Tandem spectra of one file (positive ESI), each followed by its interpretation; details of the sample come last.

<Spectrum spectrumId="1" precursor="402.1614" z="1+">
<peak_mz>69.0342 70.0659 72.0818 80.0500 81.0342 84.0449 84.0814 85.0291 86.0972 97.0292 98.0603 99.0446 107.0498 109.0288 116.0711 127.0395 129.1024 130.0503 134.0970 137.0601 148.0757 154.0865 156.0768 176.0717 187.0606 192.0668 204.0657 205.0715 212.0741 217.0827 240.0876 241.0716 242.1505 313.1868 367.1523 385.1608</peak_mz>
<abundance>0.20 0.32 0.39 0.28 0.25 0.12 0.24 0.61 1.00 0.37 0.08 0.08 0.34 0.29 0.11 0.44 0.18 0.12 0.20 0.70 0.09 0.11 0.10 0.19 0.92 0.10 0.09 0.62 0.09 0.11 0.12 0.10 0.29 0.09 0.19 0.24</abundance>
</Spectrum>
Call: Best ion formula, uncertain: C14H28NO12+. Confidence 0.86. Elutes at 171 s.
Peak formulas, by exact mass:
m/z 69.0342 C4H5O+
m/z 81.0342 C5H5O+
m/z 85.0291 C4H5O2+
m/z 97.0292 C5H5O2+
m/z 99.0446 C5H7O2+
m/z 107.0498 C7H7O+
m/z 109.0288 C6H5O2+
m/z 127.0395 C6H7O3+
m/z 137.0601 C8H9O2+
m/z 154.0865 C8H12NO2+
m/z 176.0717 C10H10NO2+
m/z 187.0606 C8H11O5+
m/z 192.0668 C10H10NO3+
m/z 204.0657 C11H10NO3+
m/z 205.0715 C8H13O6+
m/z 240.0876 C11H14NO5+
m/z 241.0716 C11H13O6+

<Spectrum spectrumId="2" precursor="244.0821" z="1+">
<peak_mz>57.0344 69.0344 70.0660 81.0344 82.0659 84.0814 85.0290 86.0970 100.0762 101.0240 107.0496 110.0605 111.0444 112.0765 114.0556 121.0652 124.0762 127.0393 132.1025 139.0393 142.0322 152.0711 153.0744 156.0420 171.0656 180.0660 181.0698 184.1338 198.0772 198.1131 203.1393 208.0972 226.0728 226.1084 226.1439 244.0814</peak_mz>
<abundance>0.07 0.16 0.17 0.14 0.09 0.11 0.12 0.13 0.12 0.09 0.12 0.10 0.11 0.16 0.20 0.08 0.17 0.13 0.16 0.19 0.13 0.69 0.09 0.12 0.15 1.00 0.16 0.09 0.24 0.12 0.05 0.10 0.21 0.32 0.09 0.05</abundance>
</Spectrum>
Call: Likely formula C10H13NO6 ([M+H]+, ion C10H14NO6+). Confidence 0.85. Elutes at 193 s.
Peak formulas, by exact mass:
m/z 57.0344 C3H5O+
m/z 69.0344 C4H5O+
m/z 70.0660 C4H8N+
m/z 81.0344 C5H5O+
m/z 82.0659 C5H8N+
m/z 84.0814 C5H10N+
m/z 85.0290 C4H5O2+
m/z 100.0762 C5H10NO+
m/z 101.0240 C4H5O3+
m/z 107.0496 C7H7O+
m/z 110.0605 C6H8NO+
m/z 111.0444 C6H7O2+
m/z 112.0765 C6H10NO+
m/z 114.0556 C5H8NO2+
m/z 121.0652 C8H9O+
m/z 124.0762 C7H10NO+
m/z 127.0393 C6H7O3+
m/z 139.0393 C7H7O3+
m/z 152.0711 C8H10NO2+ (C2H4O4 lost)
m/z 156.0420 C7H8O4+•
m/z 171.0656 C8H11O4+ (C2H3NO2 lost)
m/z 180.0660 C9H10NO3+ (CH2O2 + H2O lost)
m/z 198.0772 C9H12NO4+ (CH2O2 lost)
m/z 226.0728 C10H12NO5+ (H2O lost)
m/z 244.0814 C10H14NO6+ precursor

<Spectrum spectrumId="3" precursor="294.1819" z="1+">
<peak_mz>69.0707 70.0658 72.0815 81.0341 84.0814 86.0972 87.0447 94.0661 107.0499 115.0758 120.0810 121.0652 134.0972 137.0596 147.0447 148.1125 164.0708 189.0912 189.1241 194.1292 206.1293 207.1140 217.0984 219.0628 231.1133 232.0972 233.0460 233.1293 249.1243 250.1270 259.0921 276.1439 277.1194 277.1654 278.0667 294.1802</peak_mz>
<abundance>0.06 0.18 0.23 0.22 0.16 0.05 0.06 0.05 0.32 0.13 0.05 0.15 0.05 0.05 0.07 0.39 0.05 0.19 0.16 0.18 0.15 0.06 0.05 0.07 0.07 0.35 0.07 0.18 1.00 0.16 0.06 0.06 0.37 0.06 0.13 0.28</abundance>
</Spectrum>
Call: Best ion formula, uncertain: C15H24N3O3+. The call may need more than this one scan. Confidence 0.65. Elutes at 228 s.
Structure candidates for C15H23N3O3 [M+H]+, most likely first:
Lysylphenylalanine, NCCCCC(N)C(=O)NC(Cc1ccccc1)C(=O)O 0.25
phenylalanyllysine, NCCCCC(NC(=O)C(N)Cc1ccccc1)C(=O)O 0.03
not listed 0.72
Peak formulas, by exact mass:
m/z 69.0707 C5H9+
m/z 70.0658 C4H8N+
m/z 72.0815 C4H10N+
m/z 81.0341 C5H5O+
m/z 84.0814 C5H10N+
m/z 86.0972 C5H12N+
m/z 87.0447 C4H7O2+
m/z 94.0661 C6H8N+
m/z 107.0499 C7H7O+
m/z 115.0758 C6H11O2+
m/z 120.0810 C8H10N+
m/z 121.0652 C8H9O+
m/z 134.0972 C9H12N+
m/z 137.0596 C8H9O2+
m/z 147.0447 C9H7O2+
m/z 148.1125 C10H14N+
m/z 164.0708 C9H10NO2+
m/z 189.0912 C12H13O2+
m/z 189.1241 C8H17N2O3+
m/z 194.1292 C10H16N3O+
m/z 206.1293 C11H16N3O+ (C4H8O2 lost)
m/z 207.1140 C11H15N2O2+ (C4H9NO lost)
m/z 217.0984 C12H13N2O2+ (C3H11NO lost)
m/z 231.1133 C13H15N2O2+ (C2H9NO lost)
m/z 233.1293 C13H17N2O2+ (C2H7NO lost)
m/z 249.1243 C13H17N2O3+ (C2H7N lost)
m/z 294.1802 C15H24N3O3+ precursor

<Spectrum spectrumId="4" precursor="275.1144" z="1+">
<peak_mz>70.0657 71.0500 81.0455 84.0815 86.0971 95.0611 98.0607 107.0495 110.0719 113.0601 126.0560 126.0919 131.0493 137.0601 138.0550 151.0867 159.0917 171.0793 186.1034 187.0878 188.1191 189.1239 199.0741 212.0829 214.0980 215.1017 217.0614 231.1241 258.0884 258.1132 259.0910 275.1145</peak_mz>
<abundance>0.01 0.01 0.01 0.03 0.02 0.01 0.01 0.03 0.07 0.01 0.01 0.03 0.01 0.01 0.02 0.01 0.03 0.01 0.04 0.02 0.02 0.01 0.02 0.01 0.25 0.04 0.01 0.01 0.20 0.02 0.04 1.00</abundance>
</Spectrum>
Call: Best ion formula, uncertain: C13H15N4O3+. Confidence 0.79. Elutes at 195 s.
Peak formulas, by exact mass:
m/z 81.0455 C4H5N2+
m/z 84.0815 C5H10N+
m/z 107.0495 C7H7O+
m/z 110.0719 C5H8N3+
m/z 126.0919 C7H12NO+
m/z 131.0493 C9H7O+
m/z 137.0601 C8H9O2+
m/z 138.0550 C7H8NO2+
m/z 159.0917 C10H11N2+
m/z 186.1034 C11H12N3+ (C2H3NO3 lost)
m/z 187.0878 C11H11N2O+ (C2H4N2O2 lost)
m/z 188.1191 C11H14N3+ (C2HNO3 lost)
m/z 214.0980 C12H12N3O+ (CH3NO2 lost)
m/z 217.0614 C11H9N2O3+ (C2H6N2 lost)
m/z 258.0884 C13H12N3O3+ (NH3 lost)
m/z 275.1145 C13H15N4O3+ precursor

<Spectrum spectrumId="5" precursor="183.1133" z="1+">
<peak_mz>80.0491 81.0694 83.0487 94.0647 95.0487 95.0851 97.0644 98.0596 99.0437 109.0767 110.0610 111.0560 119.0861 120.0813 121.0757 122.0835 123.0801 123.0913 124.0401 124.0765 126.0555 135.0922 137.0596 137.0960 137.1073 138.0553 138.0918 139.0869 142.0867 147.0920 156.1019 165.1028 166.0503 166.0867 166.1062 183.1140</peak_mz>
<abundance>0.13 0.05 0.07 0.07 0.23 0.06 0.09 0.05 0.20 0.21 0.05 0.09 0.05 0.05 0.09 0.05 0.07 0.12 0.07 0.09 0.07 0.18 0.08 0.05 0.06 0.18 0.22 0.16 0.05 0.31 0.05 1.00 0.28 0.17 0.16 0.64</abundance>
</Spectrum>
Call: Likely formula C9H14N2O2 ([M+H]+, ion C9H15N2O2+). Confidence 0.81. Elutes at 251 s.
Peak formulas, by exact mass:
m/z 80.0491 C5H6N+
m/z 81.0694 C6H9+
m/z 83.0487 C5H7O+
m/z 94.0647 C6H8N+ (C3H7NO2 lost)
m/z 95.0487 C6H7O+ (C3H8N2O lost)
m/z 95.0851 C7H11+ (C2H4N2O2 lost)
m/z 97.0644 C6H9O+ (C3H6N2O lost)
m/z 98.0596 C5H8NO+ (C4H7NO lost)
m/z 99.0437 C5H7O2+ (C4H8N2 lost)
m/z 109.0767 C6H9N2+ (C3H6O2 lost)
m/z 110.0610 C6H8NO+ (C3H7NO lost)
m/z 111.0560 C5H7N2O+ (C4H8O lost)
m/z 120.0813 C8H10N+ (CH5NO2 lost)
m/z 121.0757 C7H9N2+ (C2H6O2 lost)
m/z 123.0801 C8H11O+ (CH4N2O lost)
m/z 124.0401 C6H6NO2+ (C3H9N lost)
m/z 124.0765 C7H10NO+ (C2H5NO lost)
m/z 126.0555 C6H8NO2+ (C3H7N lost)
m/z 135.0922 C8H11N2+ (CH4O2 lost)
m/z 137.0596 C8H9O2+ (CH6N2 lost)
m/z 137.1073 C8H13N2+ (CH2O2 lost)
m/z 138.0553 C7H8NO2+ (C2H7N lost)
m/z 138.0918 C8H12NO+ (CH3NO lost)
m/z 139.0869 C7H11N2O+ (C2H4O lost)
m/z 142.0867 C7H12NO2+ (C2H3N lost)
m/z 147.0920 C9H11N2+ (2 H2O lost)
m/z 156.1019 C8H14NO2+ (HCN lost)
m/z 165.1028 C9H13N2O+ (H2O lost)
m/z 166.0867 C9H12NO2+ (NH3 lost)
m/z 183.1140 C9H15N2O2+ precursor

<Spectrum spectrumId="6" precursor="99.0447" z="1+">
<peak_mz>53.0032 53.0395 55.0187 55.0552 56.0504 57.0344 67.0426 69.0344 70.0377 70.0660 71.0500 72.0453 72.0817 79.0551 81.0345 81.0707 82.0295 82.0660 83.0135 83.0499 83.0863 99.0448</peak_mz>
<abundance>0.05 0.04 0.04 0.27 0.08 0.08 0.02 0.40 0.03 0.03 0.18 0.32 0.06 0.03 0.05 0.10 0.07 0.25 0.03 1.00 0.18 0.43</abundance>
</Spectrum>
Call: Losses from the precursor: CO to 71.0500, CH2O to 69.0344, CO2 to 55.0552. Low-mass fragments fit 83.0499 C5H7O+. No confident formula. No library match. Elutes at 239 s.

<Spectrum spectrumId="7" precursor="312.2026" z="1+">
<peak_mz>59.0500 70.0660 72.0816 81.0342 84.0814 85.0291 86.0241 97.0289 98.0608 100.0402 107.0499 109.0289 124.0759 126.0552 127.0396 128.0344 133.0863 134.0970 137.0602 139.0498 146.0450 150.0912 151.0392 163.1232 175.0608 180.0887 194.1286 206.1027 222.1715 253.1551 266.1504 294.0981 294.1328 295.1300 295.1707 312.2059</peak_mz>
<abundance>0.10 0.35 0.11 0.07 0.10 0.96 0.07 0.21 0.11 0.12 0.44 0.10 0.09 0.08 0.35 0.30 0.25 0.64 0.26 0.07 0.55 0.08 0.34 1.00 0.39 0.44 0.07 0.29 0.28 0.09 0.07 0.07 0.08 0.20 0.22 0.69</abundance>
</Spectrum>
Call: Low-mass fragments fit 133.0863 C6H13O3+, 109.0289 C6H5O2+, 107.0499 C7H7O+, 100.0402 C4H6NO2+, 98.0608 C5H8NO+, 97.0289 C5H5O2+, 86.0241 C3H4NO2+, 85.0291 C4H5O2+, 84.0814 C5H10N+, 81.0342 C5H5O+, 72.0816 C4H10N+. Often a marker: 133.0863 (polyethylene glycol unit); isomers are possible. No confident formula. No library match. Elutes at 203 s.

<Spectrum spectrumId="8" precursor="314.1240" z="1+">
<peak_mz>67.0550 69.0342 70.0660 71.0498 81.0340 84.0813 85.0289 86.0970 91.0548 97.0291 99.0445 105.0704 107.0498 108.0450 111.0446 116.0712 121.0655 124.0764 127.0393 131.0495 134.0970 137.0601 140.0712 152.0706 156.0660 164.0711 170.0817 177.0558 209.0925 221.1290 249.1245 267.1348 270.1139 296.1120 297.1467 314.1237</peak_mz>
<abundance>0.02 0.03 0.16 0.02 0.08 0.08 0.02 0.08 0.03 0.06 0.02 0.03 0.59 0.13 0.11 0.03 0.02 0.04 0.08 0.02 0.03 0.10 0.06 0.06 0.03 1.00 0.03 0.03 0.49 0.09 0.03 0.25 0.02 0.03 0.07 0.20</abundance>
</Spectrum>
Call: Likely formula C14H19NO7 ([M+H]+, ion C14H20NO7+). Confidence 0.78. Elutes at 214 s.
Peak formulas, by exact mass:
m/z 70.0660 C4H8N+
m/z 81.0340 C5H5O+
m/z 84.0813 C5H10N+
m/z 86.0970 C5H12N+
m/z 97.0291 C5H5O2+
m/z 107.0498 C7H7O+
m/z 108.0450 C6H6NO+
m/z 111.0446 C6H7O2+
m/z 127.0393 C6H7O3+
m/z 137.0601 C8H9O2+
m/z 140.0712 C7H10NO2+
m/z 152.0706 C8H10NO2+
m/z 164.0711 C9H10NO2+
m/z 314.1237 C14H20NO7+ precursor

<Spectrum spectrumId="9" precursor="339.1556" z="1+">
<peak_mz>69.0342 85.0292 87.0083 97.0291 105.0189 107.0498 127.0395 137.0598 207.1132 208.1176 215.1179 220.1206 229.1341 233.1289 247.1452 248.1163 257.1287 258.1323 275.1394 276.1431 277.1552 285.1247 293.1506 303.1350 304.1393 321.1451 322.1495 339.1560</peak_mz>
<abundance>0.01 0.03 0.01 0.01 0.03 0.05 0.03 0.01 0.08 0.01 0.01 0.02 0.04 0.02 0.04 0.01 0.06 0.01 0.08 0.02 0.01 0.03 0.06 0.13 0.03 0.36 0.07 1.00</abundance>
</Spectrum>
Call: Likely formula C16H22N2O6 ([M+H]+, ion C16H23N2O6+). Elutes at 201 s.

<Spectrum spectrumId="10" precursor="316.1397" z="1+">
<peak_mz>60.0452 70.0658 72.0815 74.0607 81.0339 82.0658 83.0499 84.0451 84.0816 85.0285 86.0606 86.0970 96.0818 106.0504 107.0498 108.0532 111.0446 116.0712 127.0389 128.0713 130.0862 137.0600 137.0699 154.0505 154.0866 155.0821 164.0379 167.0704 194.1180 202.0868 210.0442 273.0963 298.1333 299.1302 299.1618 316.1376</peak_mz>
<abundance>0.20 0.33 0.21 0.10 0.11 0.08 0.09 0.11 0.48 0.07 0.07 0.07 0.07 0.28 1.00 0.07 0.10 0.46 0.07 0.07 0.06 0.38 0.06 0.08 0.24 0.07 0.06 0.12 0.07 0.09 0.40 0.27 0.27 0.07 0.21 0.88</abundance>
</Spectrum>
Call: Losses from the precursor: C6H10O5 to 154.0866. Formula candidates: C14H22NO7+, score 0.68. Under C14H22NO7+: fragment formulas: 202.0868 C12H12NO2+, 194.1180 C11H16NO2+, 167.0704 C9H11O3+, 154.0866 C8H12NO2+, 154.0505 C7H8NO3+, 137.0600 C8H9O2+, 127.0389 C6H7O3+, 111.0446 C6H7O2+, 107.0498 C7H7O+, 85.0285 C4H5O2+, 83.0499 C5H7O+, 81.0339 C5H5O+. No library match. Elutes at 145 s.

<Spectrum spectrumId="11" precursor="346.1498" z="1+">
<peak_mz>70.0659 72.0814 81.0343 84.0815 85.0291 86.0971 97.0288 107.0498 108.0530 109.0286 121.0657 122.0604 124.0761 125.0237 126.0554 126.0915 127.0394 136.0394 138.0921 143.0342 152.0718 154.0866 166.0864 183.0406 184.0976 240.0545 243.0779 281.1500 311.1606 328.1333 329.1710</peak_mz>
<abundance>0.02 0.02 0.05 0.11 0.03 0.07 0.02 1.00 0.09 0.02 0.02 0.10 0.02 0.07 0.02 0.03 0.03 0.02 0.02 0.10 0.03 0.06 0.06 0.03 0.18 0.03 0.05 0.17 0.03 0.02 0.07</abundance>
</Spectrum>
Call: Likely formula C15H20O8 ([M+NH4]+, ion C15H24NO8+). This scan alone may not settle the call. Confidence 0.88. Elutes at 202 s.
Peak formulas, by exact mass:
m/z 81.0343 C5H5O+
m/z 107.0498 C7H7O+
m/z 125.0237 C6H5O3+
m/z 143.0342 C6H7O4+
m/z 154.0866 C8H12NO2+
m/z 166.0864 C9H12NO2+
m/z 184.0976 C9H14NO3+

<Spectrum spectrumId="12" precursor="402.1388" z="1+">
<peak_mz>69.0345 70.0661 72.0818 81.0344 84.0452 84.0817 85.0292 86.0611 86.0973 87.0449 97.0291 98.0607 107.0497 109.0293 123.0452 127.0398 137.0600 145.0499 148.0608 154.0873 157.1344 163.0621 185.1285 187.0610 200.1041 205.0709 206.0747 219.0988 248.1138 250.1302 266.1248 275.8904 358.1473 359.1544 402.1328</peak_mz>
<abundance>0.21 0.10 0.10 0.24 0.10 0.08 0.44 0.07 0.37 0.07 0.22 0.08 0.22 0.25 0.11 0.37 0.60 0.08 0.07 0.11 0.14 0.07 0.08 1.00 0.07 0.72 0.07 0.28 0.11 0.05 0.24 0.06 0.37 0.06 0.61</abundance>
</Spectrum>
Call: Low-mass fragments fit 157.1344 C8H17N2O+, 154.0873 C8H12NO2+, 127.0398 C6H7O3+, 109.0293 C6H5O2+, 107.0497 C7H7O+, 98.0607 C5H8NO+, 97.0291 C5H5O2+, 87.0449 C4H7O2+, 86.0973 C5H12N+, 85.0292 C4H5O2+, 84.0452 C4H6NO+. Often a marker: 86.0973 (leucine or isoleucine immonium); isomers are possible. No confident formula. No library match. Elutes at 226 s.

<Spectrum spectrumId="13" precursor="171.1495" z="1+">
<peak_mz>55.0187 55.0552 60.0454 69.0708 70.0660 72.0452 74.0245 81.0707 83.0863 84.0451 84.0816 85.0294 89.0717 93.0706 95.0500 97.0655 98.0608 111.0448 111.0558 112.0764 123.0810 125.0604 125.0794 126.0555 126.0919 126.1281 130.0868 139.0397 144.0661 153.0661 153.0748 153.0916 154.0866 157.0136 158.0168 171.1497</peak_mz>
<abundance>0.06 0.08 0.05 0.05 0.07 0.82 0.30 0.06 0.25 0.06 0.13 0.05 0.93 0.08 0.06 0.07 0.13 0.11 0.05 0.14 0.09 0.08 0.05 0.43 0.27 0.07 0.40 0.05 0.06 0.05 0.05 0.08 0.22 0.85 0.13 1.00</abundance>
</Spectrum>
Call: Likely formula C9H18N2O ([M+H]+, ion C9H19N2O+). Confidence 0.87. Elutes at 258 s.
Structure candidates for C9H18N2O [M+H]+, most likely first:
3-Cyclohexyl-1,1-dimethylurea, CN(C)C(=O)NC1CCCCC1 0.18
not listed 0.82
Peak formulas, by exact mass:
m/z 55.0187 C3H3O+
m/z 55.0552 C4H7+
m/z 60.0454 C2H6NO+
m/z 69.0708 C5H9+
m/z 70.0660 C4H8N+
m/z 72.0452 C3H6NO+ (C6H13N lost)
m/z 81.0707 C6H9+ (C3H10N2O lost)
m/z 83.0863 C6H11+ (C3H8N2O lost)
m/z 84.0451 C4H6NO+ (C5H13N lost)
m/z 84.0816 C5H10N+ (C4H9NO lost)
m/z 89.0717 C3H9N2O+ (C6H10 lost)
m/z 93.0706 C7H9+ (C2H10N2O lost)
m/z 97.0655 C6H9O+ (C3H10N2 lost)
m/z 98.0608 C5H8NO+ (C4H11N lost)
m/z 112.0764 C6H10NO+ (C3H9N lost)
m/z 126.0919 C7H12NO+ (C2H7N lost)
m/z 126.1281 C8H16N+ (CH3NO lost)
m/z 171.1497 C9H19N2O+ precursor

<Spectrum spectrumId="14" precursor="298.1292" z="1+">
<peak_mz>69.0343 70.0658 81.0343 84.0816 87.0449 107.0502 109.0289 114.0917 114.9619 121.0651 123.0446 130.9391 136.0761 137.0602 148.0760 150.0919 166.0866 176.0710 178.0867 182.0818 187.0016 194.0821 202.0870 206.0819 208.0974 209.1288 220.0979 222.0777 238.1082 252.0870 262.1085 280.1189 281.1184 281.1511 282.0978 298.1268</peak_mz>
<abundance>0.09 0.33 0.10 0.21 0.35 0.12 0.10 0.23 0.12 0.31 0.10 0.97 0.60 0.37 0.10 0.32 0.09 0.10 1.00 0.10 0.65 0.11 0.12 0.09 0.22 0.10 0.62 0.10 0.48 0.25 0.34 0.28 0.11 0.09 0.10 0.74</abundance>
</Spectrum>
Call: Losses from the precursor: H2O to 280.1189, 2 H2O to 262.1085, C2H4O2 to 238.1082, C6H10O5 to 136.0761. Low-mass fragments fit 150.0919 C9H12NO+, 136.0761 C8H10NO+, 123.0446 C7H7O2+, 121.0651 C8H9O+, 114.0917 C6H12NO+, 109.0289 C6H5O2+, 107.0502 C7H7O+, 87.0449 C4H7O2+, 84.0816 C5H10N+, 81.0343 C5H5O+, 70.0658 C4H8N+, 69.0343 C4H5O+. Often a marker: 136.0761 (tyrosine immonium), 84.0816 (lysine or pipecolate immonium), 70.0658 (proline immonium); isomers are possible. No confident formula. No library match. Elutes at 242 s.

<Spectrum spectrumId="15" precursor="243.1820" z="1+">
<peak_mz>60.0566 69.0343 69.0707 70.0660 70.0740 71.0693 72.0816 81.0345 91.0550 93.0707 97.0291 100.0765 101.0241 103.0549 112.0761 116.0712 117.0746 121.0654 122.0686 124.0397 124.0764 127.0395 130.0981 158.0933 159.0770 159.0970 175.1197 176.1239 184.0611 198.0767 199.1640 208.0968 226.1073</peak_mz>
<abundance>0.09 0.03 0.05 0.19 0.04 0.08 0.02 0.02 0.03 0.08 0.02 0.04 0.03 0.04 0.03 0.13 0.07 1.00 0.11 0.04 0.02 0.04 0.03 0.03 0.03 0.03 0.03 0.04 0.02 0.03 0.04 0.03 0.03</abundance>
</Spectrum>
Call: Likely formula C11H22N4O2 ([M+H]+, ion C11H23N4O2+). Confidence 0.90. Elutes at 152 s.
Structure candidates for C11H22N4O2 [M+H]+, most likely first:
CC(C)=CCN=C(N)NCCCC(N)C(=O)O 0.48
CC(C)=CCN(CCCC(N)C(=O)O)C(=N)N (in silico) 0.03
not listed 0.49
Peak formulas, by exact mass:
m/z 69.0707 C5H9+
m/z 70.0660 C4H8N+
m/z 93.0707 C7H9+
m/z 116.0712 C5H10NO2+
m/z 121.0654 C8H9O+

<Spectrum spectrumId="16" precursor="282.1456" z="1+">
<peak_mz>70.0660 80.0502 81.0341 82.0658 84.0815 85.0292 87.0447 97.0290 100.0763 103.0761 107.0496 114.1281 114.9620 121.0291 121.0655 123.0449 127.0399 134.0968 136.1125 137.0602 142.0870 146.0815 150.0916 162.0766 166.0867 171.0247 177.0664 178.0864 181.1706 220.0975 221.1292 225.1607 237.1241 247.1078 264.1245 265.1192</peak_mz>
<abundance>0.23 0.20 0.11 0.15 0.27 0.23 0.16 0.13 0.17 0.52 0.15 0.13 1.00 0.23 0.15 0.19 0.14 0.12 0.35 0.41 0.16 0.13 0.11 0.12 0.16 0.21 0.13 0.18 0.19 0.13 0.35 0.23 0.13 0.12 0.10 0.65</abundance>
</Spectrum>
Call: Best ion formula, uncertain: C13H20N3O4+. Another ion of the same compound would help confirm this. Confidence 0.58. Elutes at 164 s.
Peak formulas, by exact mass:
m/z 70.0660 C4H8N+
m/z 80.0502 C5H6N+
m/z 81.0341 C5H5O+
m/z 82.0658 C5H8N+
m/z 84.0815 C5H10N+
m/z 85.0292 C4H5O2+
m/z 87.0447 C4H7O2+
m/z 97.0290 C5H5O2+
m/z 100.0763 C5H10NO+
m/z 103.0761 C5H11O2+
m/z 107.0496 C7H7O+
m/z 114.1281 C7H16N+
m/z 121.0291 C7H5O2+
m/z 121.0655 C8H9O+
m/z 123.0449 C7H7O2+
m/z 127.0399 C6H7O3+
m/z 134.0968 C9H12N+
m/z 136.1125 C9H14N+
m/z 137.0602 C8H9O2+
m/z 142.0870 C7H12NO2+
m/z 146.0815 C6H12NO3+
m/z 150.0916 C9H12NO+
m/z 162.0766 C6H12NO4+
m/z 166.0867 C9H12NO2+
m/z 177.0664 C9H9N2O2+
m/z 178.0864 C10H12NO2+
m/z 220.0975 C12H14NO3+ (CH6N2O lost)
m/z 221.1292 C12H17N2O2+ (CH3NO2 lost)
m/z 237.1241 C12H17N2O3+ (CH3NO lost)
m/z 265.1192 C13H17N2O4+ (NH3 lost)

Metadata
Species: Cyrtopodium glutiniferum
MS platform: Q Exactive Plus
Preparation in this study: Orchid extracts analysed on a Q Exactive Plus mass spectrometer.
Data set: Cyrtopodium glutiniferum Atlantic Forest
